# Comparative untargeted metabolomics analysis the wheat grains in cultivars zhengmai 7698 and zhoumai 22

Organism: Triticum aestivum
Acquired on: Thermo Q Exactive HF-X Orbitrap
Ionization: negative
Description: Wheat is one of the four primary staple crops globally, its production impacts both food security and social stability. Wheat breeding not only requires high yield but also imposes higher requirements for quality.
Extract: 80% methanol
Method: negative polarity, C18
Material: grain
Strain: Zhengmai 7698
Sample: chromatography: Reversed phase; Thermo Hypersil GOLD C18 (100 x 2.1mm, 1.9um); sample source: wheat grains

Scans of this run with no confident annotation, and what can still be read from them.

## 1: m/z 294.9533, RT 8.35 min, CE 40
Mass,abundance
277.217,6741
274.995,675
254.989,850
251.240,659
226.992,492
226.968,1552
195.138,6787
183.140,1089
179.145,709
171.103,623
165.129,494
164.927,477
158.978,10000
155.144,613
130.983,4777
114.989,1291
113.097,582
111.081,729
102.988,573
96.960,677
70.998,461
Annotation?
Likely inorganic or metal-containing ion. A better scan would help confirm this. The spectrum may be mixed.

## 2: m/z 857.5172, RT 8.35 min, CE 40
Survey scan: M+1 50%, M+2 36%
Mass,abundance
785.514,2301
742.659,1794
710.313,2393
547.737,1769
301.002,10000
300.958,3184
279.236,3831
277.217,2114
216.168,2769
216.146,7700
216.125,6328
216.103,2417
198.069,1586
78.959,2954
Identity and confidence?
Best ion formula, uncertain: C45H78O13P-. A better scan would help confirm this. Some main peaks are unassigned, so the spectrum may be mixed.

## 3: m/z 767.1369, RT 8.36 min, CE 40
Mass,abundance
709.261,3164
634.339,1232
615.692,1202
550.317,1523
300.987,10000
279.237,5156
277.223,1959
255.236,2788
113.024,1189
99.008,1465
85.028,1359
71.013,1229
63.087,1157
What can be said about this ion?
Formula: undetermined. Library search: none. The spectrum may be mixed.

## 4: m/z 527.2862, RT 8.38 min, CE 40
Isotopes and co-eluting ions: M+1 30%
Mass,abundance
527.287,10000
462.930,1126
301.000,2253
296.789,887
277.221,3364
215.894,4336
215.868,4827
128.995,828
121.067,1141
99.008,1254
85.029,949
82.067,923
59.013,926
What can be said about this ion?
Formula: undetermined. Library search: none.

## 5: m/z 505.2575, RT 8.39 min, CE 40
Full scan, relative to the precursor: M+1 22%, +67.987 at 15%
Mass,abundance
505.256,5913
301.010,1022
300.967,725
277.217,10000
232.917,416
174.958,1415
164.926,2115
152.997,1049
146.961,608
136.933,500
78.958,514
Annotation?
Composition C24H42O9P-; not identified further.

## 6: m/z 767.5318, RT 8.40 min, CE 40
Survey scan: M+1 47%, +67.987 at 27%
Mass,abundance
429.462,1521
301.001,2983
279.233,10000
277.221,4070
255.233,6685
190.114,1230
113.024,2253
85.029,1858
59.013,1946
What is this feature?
Formula: undetermined. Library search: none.

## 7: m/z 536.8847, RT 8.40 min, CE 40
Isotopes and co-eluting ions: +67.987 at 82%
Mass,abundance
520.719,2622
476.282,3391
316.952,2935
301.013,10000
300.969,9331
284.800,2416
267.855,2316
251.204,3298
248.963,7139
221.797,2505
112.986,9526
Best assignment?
Likely inorganic or metal-containing ion.

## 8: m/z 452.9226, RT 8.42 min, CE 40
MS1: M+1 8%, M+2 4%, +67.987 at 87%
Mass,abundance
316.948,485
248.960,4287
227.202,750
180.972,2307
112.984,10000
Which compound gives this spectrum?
Likely inorganic or metal-containing ion.

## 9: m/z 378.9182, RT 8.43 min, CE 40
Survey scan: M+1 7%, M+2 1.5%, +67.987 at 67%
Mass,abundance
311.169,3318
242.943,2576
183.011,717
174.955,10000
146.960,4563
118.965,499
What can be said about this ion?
Likely inorganic or metal-containing ion.

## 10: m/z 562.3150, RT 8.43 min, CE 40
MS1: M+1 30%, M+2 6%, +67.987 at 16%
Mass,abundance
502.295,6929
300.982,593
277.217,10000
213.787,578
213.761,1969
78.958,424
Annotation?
Best ion formula, uncertain: C27H49NO9P-. A better scan would help confirm this.

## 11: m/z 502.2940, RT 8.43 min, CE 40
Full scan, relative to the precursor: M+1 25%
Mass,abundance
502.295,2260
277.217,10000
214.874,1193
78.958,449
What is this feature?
Composition C25H45NO7P-; not identified further. A better scan would help confirm this.

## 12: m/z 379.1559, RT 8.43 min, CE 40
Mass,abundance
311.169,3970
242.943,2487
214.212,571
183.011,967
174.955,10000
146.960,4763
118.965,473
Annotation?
Best ion formula, uncertain: C18H28NaO5S-. This ion alone may not settle the call. Some main peaks are unassigned, so the spectrum may be mixed. The spectrum may be mixed.

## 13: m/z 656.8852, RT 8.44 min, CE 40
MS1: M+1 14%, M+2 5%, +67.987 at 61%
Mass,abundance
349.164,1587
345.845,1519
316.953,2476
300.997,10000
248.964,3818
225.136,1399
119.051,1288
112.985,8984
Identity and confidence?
Likely inorganic or metal-containing ion. A better scan would help confirm this.

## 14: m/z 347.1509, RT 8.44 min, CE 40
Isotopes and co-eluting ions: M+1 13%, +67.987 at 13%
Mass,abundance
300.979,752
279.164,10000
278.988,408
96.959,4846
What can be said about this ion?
Best ion formula, uncertain: C14H28NaO6S-. This ion alone may not settle the call.

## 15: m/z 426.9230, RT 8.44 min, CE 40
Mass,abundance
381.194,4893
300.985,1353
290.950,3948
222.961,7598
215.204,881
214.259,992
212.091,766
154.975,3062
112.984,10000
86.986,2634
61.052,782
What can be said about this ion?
Likely inorganic or metal-containing ion. The spectrum may be mixed.
